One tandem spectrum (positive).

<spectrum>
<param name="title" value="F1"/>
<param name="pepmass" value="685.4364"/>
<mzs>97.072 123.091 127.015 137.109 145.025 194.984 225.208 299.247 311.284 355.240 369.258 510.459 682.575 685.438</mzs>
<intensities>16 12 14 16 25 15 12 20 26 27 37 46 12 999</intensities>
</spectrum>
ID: Composition C42H63NaO4P+; not identified further. Another ion of the same compound would help confirm this. Retention 421 s.

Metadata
Organism or sample type: Micrococcus sp.
Mass spectrometer: impact HD
Sample: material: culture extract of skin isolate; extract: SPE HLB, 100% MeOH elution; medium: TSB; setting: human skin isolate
Dataset: Human Skin Microbiome Isolates
Keywords: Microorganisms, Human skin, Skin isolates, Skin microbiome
